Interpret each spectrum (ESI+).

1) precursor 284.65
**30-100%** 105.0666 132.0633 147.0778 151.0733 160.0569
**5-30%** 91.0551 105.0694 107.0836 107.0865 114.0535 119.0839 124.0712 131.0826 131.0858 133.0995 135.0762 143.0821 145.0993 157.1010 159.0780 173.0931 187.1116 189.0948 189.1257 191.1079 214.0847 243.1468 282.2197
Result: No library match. No formula scored well. RT = 15.3 min

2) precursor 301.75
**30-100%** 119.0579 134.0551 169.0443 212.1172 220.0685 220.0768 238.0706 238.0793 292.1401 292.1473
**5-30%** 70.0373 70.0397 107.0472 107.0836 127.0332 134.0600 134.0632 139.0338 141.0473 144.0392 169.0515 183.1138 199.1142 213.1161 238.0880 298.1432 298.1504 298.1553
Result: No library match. No formula scored well. Small ions: 70.0397 C2H4N3+. RT = 15.4 min

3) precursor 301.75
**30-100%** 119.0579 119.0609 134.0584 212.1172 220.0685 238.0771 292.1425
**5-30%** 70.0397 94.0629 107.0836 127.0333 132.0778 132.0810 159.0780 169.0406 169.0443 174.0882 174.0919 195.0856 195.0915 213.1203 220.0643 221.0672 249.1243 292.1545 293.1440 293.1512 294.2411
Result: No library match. No formula scored well. Small ions: 70.0397 C2H4N3+. RT = 15.3 min

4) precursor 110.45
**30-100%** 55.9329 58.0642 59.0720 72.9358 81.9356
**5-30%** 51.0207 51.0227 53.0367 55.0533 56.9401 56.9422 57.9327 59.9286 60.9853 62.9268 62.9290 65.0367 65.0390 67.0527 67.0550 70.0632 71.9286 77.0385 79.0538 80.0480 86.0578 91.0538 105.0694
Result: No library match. No formula scored well. RT = 15.3 min

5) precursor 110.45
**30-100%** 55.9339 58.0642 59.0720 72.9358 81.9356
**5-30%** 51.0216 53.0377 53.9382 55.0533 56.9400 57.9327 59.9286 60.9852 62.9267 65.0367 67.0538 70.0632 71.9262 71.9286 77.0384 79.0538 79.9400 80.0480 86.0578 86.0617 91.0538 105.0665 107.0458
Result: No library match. No formula scored well. RT = 15.4 min

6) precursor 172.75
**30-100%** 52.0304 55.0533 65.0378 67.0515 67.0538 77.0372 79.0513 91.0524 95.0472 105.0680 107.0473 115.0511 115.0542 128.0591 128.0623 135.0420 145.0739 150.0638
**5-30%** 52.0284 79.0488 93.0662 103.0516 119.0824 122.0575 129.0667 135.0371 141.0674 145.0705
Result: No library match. No formula scored well. RT = 15.3 min

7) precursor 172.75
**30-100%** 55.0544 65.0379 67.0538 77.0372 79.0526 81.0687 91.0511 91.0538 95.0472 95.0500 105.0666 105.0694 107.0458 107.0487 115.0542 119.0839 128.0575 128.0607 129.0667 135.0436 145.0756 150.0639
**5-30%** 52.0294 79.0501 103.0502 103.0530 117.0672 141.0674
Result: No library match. No formula scored well. RT = 15.3 min

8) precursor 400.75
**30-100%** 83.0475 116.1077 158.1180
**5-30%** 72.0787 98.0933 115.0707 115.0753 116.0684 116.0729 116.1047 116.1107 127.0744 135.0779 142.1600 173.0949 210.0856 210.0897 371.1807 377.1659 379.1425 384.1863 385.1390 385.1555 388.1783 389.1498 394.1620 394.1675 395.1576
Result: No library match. No formula scored well. Small ions: 158.1180 C8H16NO2+, 115.0753 C6H11O2+. RT = 15.3 min

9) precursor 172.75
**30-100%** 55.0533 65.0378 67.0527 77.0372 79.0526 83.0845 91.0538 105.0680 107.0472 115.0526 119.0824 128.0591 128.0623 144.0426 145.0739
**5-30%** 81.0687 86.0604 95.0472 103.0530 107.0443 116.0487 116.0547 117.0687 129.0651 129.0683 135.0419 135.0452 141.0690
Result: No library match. No formula scored well. RT = 15.4 min

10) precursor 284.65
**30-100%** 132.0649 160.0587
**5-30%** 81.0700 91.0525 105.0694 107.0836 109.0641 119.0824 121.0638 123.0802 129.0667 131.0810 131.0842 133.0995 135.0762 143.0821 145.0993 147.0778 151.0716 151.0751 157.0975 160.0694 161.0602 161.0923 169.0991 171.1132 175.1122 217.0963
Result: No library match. No formula scored well. Small ions: 81.0700 C6H9+. RT = 15.3 min

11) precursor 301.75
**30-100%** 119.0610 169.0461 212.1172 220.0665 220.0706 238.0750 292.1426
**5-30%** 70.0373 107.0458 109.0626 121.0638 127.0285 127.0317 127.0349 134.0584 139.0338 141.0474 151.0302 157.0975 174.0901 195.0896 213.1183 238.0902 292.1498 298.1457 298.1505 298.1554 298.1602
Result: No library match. No formula scored well. RT = 15.3 min

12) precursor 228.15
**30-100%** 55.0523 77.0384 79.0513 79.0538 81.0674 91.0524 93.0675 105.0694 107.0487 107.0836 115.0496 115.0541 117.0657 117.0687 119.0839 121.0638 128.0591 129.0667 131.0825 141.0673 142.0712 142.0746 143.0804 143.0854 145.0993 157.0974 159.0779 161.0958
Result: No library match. No formula scored well. Small ions: 161.0958 C11H13O+, 115.0541 C9H7+, 79.0538 C6H7+, 77.0384 C6H5+. RT = 15.4 min

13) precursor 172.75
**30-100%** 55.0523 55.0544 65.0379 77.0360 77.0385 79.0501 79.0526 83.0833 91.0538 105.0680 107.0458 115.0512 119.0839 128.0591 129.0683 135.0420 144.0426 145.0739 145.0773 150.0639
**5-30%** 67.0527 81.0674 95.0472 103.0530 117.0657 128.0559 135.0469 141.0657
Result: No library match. No formula scored well. RT = 15.3 min

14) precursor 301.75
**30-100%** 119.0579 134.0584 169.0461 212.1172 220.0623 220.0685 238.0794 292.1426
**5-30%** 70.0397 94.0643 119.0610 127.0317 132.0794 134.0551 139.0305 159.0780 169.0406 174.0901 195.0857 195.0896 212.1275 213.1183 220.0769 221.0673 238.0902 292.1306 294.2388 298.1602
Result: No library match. No formula scored well. Small ions: 70.0397 C2H4N3+. RT = 15.3 min

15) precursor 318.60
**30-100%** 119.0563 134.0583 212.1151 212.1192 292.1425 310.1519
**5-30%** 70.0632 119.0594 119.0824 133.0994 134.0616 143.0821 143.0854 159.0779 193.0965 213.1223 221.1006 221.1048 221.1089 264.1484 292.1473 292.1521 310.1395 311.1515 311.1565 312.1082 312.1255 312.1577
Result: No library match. No formula scored well. RT = 15.4 min

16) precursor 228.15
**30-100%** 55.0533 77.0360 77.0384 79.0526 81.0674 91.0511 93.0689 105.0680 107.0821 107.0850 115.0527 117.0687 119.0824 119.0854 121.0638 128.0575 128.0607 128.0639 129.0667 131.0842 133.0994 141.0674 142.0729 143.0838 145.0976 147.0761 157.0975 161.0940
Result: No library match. No formula scored well. Small ions: 119.0854 C9H11+, 77.0384 C6H5+. RT = 15.3 min

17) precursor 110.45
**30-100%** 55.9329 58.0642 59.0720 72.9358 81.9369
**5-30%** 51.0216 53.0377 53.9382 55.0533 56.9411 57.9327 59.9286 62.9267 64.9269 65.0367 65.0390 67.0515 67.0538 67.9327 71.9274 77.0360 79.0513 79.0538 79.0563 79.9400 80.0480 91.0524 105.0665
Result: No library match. No formula scored well. RT = 15.3 min

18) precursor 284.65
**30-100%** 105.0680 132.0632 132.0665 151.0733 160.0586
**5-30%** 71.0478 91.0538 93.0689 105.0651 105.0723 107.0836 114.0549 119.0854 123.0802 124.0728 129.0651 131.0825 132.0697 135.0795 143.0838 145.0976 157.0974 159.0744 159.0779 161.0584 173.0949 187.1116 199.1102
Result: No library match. No formula scored well. RT = 15.4 min

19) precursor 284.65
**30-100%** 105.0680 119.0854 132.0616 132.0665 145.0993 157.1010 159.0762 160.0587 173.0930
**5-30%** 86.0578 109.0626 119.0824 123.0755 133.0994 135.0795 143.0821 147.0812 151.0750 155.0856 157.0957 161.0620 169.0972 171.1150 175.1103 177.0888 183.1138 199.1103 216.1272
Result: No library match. No formula scored well. RT = 15.3 min

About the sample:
Source given for the study: Water
Method: in-house method, reversed-phase LC-HRMS
Material: river water passive sampler extract
Accession: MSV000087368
